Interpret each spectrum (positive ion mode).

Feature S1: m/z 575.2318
strong (>30%): 575.232 [C24H40NaO14+ (precursor)]
medium (5-30%): 269.100 [C11H18NaO6+] 287.110 [C11H20NaO7+] 329.121 [C13H22NaO8+]
weak (<5%): 81.070 [C6H9+] 84.081 85.065 [C5H9O+] 97.028 [C5H5O2+] 109.029 [C6H5O2+] 109.101 [C8H13+] 119.086 [C9H11+] 163.039 [C9H7O3+] 167.032 [C6H8NaO4+] 515.209 [C22H36NaO12+ loss of C2H4O2] 539.247
Assignment: Tentatively CCC(C)C(=O)OC1C(O)C(CO)OC(OC2(CO)OC(CO)C(O)C2OC(=O)CC(C)C)C1OC(C)=O or a related isomer (C24H40O14, [M+Na]+). Likely class: Saccharolipids. tR 570 s.
Chance of each structure for C24H40O14 [M+Na]+: CCC(C)C(=O)OC1C(O)C(CO)OC(OC2(CO)OC(CO)C(O)C2OC(=O)CC(C)C)C1OC(C)=O, p=18%; CC(=O)OC1C(OC2(CO)OC(CO)C(O)C2OC(=O)CC(C)C)OC(CO)C(OC(=O)CC(C)C)C1O, p=12%; none of these, p=70%

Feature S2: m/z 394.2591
strong (>30%): 394.259 [C22H36NO5+ (precursor)]
medium (5-30%): 79.055 [C6H7+] 81.070 [C6H9+] 93.070 [C7H9+] 95.086 [C7H11+] 109.101 [C8H13+] 156.066 [C7H10NO3+] 163.039 [C9H7O3+] 233.027 285.157 [C14H23NO5+•] 330.242 [C21H32NO2+ loss of CH2O2 + H2O] 348.254 [C21H34NO3+ loss of CH2O2] 376.249 [C22H34NO4+ loss of H2O]
weak (<5%): 84.045 [C4H6NO+] 91.054 [C7H7+] 105.070 [C8H9+] 107.086 [C8H11+] 119.085 [C9H11+] 121.101 [C9H13+] 123.117 [C9H15+] 136.076 [C8H10NO+] 145.101 [C11H13+] 147.117 [C11H15+] 182.082 [C9H12NO3+] 185.021 222.150 [C13H20NO2+] 240.159 [C13H22NO3+] 308.222 [C18H30NO3+ loss of C4H6O2]
Assignment: Ion formula C22H36NO5+; adduct and structure open. tR 576 s.

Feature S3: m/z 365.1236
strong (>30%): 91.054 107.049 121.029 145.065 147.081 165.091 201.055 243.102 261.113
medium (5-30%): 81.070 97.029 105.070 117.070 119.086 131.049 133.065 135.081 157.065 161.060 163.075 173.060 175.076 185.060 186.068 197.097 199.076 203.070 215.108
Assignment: Mass differences fit C6H10O5 to 203.070, C6H12O6 to 185.060. Tentative formulas, best first: C18H21O8+ (100% of fragment height). Under C18H21O8+: peaks explained: 261.113 C15H17O4+, 243.102 C15H15O3+, 215.108 C14H15O2+, 203.070 C12H11O3+, 201.055 C12H9O3+, 199.076 C13H11O2+, 197.097 C14H13O+, 185.060 C12H9O2+, 175.076 C11H11O2+, 173.060 C11H9O2+, 165.091 C10H13O2+, 163.075 C10H11O2+, 161.060 C10H9O2+, 157.065 C11H9O+, 147.081 C10H11O+, 145.065 C10H9O+, 135.081 C9H11O+, 133.065 C9H9O+, 131.049 C9H7O+, 121.029 C7H5O2+, 119.086 C9H11+, 117.070 C9H9+, 107.049 C7H7O+, 105.070 C8H9+, 97.029 C5H5O2+, 91.054 C7H7+, 81.070 C6H9+. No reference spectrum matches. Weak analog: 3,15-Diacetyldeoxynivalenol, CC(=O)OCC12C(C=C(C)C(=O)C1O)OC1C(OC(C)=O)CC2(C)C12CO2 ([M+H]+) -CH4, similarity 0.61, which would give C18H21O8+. tR 586 s.

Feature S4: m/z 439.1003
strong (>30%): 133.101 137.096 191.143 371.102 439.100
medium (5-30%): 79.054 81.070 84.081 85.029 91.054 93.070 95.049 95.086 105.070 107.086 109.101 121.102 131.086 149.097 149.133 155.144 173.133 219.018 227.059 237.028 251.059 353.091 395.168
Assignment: By mass alone: 173.133 C13H17+, 155.144 C10H19O+, 149.133 C11H17+, 149.097 C10H13O+, 137.096 C9H13O+, 133.101 C10H13+, 131.086 C10H11+, 121.102 C9H13+, 109.101 C8H13+, 107.086 C8H11+, 105.070 C8H9+, 95.086 C7H11+, 95.049 C6H7O+, 93.070 C7H9+, 91.054 C7H7+, 85.029 C4H5O2+, 84.081 C5H10N+, 81.070 C6H9+, 79.054 C6H7+. No confident formula. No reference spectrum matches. tR 586 s.

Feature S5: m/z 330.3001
strong (>30%): 294.279 [C19H36NO+ loss of 2 H2O] 312.289 [C19H38NO2+ loss of H2O] 330.300 [C19H40NO3+ (precursor)]
medium (5-30%): 79.054 [C6H7+] 81.070 [C6H9+] 83.086 [C6H11+] 91.054 [C7H7+] 93.070 [C7H9+] 95.086 [C7H11+] 97.101 [C7H13+] 107.086 [C8H11+] 109.101 [C8H13+] 121.102 [C9H13+] 147.044 164.071 167.034
weak (<5%): 71.086 [C5H11+] 72.045 [C3H6NO+] 74.060 [C3H8NO+] 82.065 [C5H8N+] 90.055 [C3H8NO2+] 112.076 [C6H10NO+] 119.049 119.086 [C9H11+] 123.117 [C9H15+] 133.101 [C10H13+] 264.269 [C18H34N+ loss of CH6O3] 276.267
Assignment: C19H40NO3+; most likely C19H39NO3 as [M+H]+. No structure assigned. tR 591 s.

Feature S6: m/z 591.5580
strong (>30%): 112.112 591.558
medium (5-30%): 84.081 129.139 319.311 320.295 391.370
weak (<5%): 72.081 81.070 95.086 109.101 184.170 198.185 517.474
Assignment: Tentative formulas, best first: C36H71N4O2+ (100% of fragment height). Top candidate: [M+H]+ of C36H70N4O2. Under C36H71N4O2+: fragments: 517.474 C33H61N2O2+, 391.370 C25H47N2O+, 320.295 C21H38NO+, 319.311 C21H39N2+, 198.185 C12H24NO+, 184.170 C11H22NO+, 129.139 C7H17N2+, 112.112 C7H14N+, 109.101 C8H13+, 95.086 C7H11+, 84.081 C5H10N+, 81.070 C6H9+, 72.081 C4H10N+. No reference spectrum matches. tR 591 s.

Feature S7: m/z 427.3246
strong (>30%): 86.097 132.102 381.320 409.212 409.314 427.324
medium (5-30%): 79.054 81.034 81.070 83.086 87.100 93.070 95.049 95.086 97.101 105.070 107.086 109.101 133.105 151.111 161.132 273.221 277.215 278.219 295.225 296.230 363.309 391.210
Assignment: C24H44NO5+; most likely C24H43NO5 as [M+H]+. No structure assigned. Likely class: Carboxylic acids and derivatives. The selected precursor is its M+1 isotope peak. tR 614 s.

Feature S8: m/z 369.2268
strong (>30%): 109.101 [C8H13+] 119.086 [C9H11+] 120.089 173.117 [C9H17O3+]
medium (5-30%): 79.054 [C6H7+] 81.070 [C6H9+] 83.086 [C6H11+] 91.054 [C7H7+] 93.070 [C7H9+] 95.086 [C7H11+] 97.101 [C7H13+] 107.049 [C7H7O+] 107.086 [C8H11+] 109.065 [C7H9O+] 111.081 [C7H11O+] 117.070 [C9H9+] 121.065 [C8H9O+] 123.080 [C8H11O+] 125.096 [C8H13O+] 135.080 [C9H11O+] 137.060 [C8H9O2+] 137.096 [C9H13O+] 155.107 [C9H15O2+] 201.148 [C11H21O3+] 259.169 [C17H23O2+] 287.163 [C18H23O3+ loss of C2H10O3] 305.174 [C18H25O4+ loss of C2H8O2] 351.217 [C20H31O5+ loss of H2O]
Assignment: Tentatively the lipid FA 18:4;O4 ethyl ester (C20H32O6, [M+H]+). tR 615 s.

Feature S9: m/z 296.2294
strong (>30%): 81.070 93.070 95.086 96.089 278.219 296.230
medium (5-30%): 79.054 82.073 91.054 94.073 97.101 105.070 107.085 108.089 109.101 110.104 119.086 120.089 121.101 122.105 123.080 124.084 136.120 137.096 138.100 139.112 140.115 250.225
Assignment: Ion formula probably C18H31O3+. The selected precursor is its M+1 isotope peak. tR 617 s.

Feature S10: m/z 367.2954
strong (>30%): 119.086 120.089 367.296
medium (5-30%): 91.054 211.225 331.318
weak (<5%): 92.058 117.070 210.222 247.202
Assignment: Ion formula probably C23H41ClN+. The selected precursor is its M+1 isotope peak. tR 621 s.

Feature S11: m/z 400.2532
strong (>30%): 91.054 [C7H7+] 119.086 [C9H11+] 400.254 [C23H40Cl2N+ (precursor)]
medium (5-30%): 236.237 [C16H30N+] 272.214 [C16H31ClN+] 308.190 [C16H32Cl2N+ loss of C7H8] 328.300 364.277 [C23H39ClN+ loss of HCl]
weak (<5%): 238.253 [C16H32N+]
Assignment: C23H40Cl2N+; most likely C23H39Cl2N as [M+H]+. No structure assigned. Likely class: Benzene and substituted derivatives. tR 624 s.

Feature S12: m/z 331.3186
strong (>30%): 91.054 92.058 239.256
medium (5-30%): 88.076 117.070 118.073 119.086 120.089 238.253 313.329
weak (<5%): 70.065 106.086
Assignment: Ion formula C23H40N+; adduct and structure open. The selected precursor is its M+1 isotope peak. tR 627 s.

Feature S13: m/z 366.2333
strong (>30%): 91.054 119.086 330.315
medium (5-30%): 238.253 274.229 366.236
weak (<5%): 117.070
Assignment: By mass alone: 119.086 C9H11+, 91.054 C7H7+. No confident formula. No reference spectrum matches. tR 634 s.

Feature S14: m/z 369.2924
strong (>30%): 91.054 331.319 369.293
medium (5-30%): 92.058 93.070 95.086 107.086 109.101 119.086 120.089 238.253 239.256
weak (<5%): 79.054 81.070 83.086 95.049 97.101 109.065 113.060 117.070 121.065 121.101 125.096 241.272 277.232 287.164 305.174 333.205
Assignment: By mass alone: 125.096 C8H13O+, 121.065 C8H9O+, 119.086 C9H11+, 117.070 C9H9+, 109.101 C8H13+, 109.065 C7H9O+, 107.086 C8H11+, 97.101 C7H13+, 95.086 C7H11+, 93.070 C7H9+, 91.054 C7H7+, 81.070 C6H9+, 79.054 C6H7+. No confident formula. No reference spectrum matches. tR 634 s.

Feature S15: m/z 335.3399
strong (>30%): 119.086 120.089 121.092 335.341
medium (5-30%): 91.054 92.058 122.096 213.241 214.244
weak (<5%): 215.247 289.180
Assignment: By mass alone: 119.086 C9H11+, 91.054 C7H7+. No confident formula. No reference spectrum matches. tR 638 s.

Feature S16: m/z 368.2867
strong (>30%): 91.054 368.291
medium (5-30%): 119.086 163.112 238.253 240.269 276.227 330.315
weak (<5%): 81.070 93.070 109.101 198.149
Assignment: By mass alone: 163.112 C11H15O+, 119.086 C9H11+, 91.054 C7H7+, 81.070 C6H9+. No confident formula. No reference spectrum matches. tR 639 s.

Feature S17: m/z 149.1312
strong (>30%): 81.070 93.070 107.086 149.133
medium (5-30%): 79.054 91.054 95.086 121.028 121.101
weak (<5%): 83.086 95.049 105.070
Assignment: Mass differences fit C2H4 to 121.101, C3H6 to 107.086, C4H8 to 93.070. By mass alone: 121.101 C9H13+, 107.086 C8H11+, 95.086 C7H11+, 93.070 C7H9+, 91.054 C7H7+, 83.086 C6H11+, 81.070 C6H9+, 79.054 C6H7+. No confident formula. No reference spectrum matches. tR 639 s.

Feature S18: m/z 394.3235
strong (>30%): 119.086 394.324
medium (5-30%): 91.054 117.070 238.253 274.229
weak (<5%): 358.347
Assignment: By mass alone: 119.086 C9H11+, 117.070 C9H9+, 91.054 C7H7+. No confident formula. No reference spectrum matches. tR 645 s.

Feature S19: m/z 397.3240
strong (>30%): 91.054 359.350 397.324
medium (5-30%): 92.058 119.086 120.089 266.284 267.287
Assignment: By mass alone: 119.086 C9H11+, 91.054 C7H7+. No confident formula. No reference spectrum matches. tR 659 s.

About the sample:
Organism: Solanum lycopersicum
MS platform: Q Exactive
Study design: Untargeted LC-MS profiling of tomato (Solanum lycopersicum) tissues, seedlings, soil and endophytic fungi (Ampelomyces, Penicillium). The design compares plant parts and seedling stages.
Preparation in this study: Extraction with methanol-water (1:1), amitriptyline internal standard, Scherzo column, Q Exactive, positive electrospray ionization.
Time: 24h
Extract: methanol-water (1:1)
Material: Seedling
Method: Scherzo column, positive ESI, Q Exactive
Study: Tomato Endophyte Positive Mode
Keywords: Tomato, Endophyte
